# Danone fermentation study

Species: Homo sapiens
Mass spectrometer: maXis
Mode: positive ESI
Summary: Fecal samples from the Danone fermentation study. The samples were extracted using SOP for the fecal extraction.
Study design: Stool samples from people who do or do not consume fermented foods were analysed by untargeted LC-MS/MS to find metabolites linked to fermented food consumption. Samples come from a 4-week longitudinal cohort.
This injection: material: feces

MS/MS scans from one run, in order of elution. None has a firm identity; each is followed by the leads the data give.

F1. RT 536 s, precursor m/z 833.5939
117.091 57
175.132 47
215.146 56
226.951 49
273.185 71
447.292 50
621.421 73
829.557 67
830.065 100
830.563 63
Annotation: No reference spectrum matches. No confident formula. By mass alone: 117.091 C6H13O2+.

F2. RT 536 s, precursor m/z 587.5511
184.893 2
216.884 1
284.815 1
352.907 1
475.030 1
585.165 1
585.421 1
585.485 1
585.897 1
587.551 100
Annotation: Tentative composition C36H72N2NaO2+. This ion alone may not settle the call.

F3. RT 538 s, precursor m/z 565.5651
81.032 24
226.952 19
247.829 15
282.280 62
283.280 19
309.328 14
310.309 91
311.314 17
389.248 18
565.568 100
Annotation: Tentative composition C36H73N2O2+.
Chance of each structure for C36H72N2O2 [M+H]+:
N-[2-(hexadecanoylamino)ethyl]octadecanamide, CCCCCCCCCCCCCCCCCC(=O)NCCNC(=O)CCCCCCCCCCCCCCC, p=19%
N-[4-(hexadecanoylamino)butyl]hexadecanamide, CCCCCCCCCCCCCCCC(=O)NCCCCNC(=O)CCCCCCCCCCCCCCC, p=6%
other, p=75%
Annotated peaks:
282.280: C18H36NO+
309.328: C20H41N2+
310.309: C20H40NO+
565.568: precursor

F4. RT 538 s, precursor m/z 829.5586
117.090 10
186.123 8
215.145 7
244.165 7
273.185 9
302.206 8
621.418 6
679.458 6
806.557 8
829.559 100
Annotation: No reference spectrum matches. No confident formula.

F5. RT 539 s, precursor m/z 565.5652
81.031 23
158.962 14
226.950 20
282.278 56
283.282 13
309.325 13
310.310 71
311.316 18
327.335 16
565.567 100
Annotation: Tentative composition C36H73N2O2+.

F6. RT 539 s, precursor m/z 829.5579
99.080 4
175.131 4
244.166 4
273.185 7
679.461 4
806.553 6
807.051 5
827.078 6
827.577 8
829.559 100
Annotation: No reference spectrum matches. No confident formula.

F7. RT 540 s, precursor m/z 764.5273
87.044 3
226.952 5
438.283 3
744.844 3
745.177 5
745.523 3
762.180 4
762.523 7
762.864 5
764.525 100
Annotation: Tentative composition C43H75NO8P+. A better scan would help confirm this.

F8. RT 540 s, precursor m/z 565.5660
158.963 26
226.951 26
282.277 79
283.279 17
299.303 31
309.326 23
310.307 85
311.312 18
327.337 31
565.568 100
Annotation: Tentative composition C36H73N2O2+. Much of the strong signal is not assigned to this ion.

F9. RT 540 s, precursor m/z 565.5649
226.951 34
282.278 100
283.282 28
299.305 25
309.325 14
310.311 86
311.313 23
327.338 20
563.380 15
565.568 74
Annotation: Likely N-[2-(hexadecanoylamino)ethyl]octadecanamide, CCCCCCCCCCCCCCCCCC(=O)NCCNC(=O)CCCCCCCCCCCCCCC or a close isomer (C36H72N2O2, [M+H]+). Likely class: Fatty Acyls.
Chance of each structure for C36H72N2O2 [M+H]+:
N-[2-(hexadecanoylamino)ethyl]octadecanamide, CCCCCCCCCCCCCCCCCC(=O)NCCNC(=O)CCCCCCCCCCCCCCC, p=75%
other, p=25%
Annotated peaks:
282.278: C18H36NO+
299.305: C18H39N2O+
309.325: C20H41N2+
310.311: C20H40NO+
327.338: C20H43N2O+
565.568: precursor

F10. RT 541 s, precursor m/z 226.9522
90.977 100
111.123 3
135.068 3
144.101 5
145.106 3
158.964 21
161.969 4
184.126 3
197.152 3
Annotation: Likely salt cluster ion: C3HO4F3Na3+.

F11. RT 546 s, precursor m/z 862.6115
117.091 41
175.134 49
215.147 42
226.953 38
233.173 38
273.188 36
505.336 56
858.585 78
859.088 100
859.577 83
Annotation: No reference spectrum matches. No confident formula.

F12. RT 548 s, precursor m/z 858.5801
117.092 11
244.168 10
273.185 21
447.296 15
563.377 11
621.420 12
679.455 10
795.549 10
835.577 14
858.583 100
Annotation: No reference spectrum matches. No confident formula. By mass alone: 117.092 C6H13O2+.

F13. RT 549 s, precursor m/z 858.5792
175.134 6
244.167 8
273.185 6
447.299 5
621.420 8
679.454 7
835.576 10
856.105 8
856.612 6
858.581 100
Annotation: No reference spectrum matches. No confident formula.

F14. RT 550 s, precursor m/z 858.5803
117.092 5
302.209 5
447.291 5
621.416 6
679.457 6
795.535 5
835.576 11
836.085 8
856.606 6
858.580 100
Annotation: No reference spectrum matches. No confident formula.

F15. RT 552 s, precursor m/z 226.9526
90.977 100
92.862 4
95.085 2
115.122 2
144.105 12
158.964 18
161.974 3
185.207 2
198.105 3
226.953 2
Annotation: Likely salt cluster ion: C3HO4F3Na3+.

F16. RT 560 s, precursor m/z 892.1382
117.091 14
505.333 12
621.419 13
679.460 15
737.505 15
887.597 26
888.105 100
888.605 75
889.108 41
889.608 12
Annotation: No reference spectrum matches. No confident formula. By mass alone: 117.091 C6H13O2+.

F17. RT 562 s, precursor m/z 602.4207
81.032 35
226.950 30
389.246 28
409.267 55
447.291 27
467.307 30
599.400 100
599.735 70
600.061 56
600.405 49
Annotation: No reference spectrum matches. No confident formula.

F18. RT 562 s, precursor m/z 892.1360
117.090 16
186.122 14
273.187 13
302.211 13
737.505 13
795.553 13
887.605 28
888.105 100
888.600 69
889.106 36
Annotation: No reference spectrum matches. No confident formula.

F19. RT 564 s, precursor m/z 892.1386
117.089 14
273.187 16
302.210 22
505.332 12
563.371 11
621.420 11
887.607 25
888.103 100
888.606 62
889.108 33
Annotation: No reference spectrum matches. No confident formula.

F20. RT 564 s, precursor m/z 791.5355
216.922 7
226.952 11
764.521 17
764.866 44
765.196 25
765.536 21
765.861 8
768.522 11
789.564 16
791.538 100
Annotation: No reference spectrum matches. No confident formula. Neutral losses: HCN to 764.521.

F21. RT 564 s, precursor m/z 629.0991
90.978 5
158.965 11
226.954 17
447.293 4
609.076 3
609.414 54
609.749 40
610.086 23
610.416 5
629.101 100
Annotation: Likely inorganic or metal-containing ion. A better scan would help confirm this.

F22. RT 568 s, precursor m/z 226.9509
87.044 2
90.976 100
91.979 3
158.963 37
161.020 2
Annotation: Likely inorganic or metal-containing ion.

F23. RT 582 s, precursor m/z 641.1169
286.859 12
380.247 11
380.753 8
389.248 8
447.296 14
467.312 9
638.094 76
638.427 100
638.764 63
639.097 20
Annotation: Tentative composition C30H25O16+. A better scan would help confirm this. Much of the strong signal is not assigned to this ion.

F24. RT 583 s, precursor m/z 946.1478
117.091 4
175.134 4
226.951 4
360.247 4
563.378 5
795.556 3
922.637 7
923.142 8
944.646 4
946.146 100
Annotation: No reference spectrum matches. No confident formula.

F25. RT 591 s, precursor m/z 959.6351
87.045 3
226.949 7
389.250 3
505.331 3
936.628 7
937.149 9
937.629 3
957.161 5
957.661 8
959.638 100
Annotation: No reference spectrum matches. No confident formula. By mass alone: 87.045 C4H7O2+.

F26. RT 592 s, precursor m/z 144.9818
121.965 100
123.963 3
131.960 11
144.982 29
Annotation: Likely inorganic or metal-containing ion.

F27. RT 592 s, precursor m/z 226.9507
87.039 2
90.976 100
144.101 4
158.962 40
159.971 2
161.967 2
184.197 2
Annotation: Likely inorganic or metal-containing ion.

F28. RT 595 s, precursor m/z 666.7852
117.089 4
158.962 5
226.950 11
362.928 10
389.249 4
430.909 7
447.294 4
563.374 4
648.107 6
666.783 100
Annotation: Likely inorganic or metal-containing ion. A better scan would help confirm this.

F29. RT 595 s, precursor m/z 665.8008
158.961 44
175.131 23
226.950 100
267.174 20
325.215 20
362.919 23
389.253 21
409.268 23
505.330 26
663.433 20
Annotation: Likely inorganic or metal-containing ion. A better scan would help confirm this.

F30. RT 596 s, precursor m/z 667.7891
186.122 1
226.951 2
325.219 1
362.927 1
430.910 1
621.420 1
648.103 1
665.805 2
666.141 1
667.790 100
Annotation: Likely inorganic or metal-containing ion. A better scan would help confirm this.

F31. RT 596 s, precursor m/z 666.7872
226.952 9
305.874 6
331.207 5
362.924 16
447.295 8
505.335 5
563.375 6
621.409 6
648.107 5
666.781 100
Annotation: Likely inorganic or metal-containing ion. A better scan would help confirm this.

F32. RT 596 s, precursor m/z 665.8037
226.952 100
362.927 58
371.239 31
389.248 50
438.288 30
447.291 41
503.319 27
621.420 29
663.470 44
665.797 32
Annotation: Likely inorganic or metal-containing ion. A better scan would help confirm this.

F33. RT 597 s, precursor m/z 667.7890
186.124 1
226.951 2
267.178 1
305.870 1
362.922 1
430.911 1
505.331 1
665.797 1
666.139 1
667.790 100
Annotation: Likely inorganic or metal-containing ion.

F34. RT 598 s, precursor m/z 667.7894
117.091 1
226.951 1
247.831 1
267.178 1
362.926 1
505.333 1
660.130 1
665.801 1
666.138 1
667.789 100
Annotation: Likely inorganic or metal-containing ion. A better scan would help confirm this.
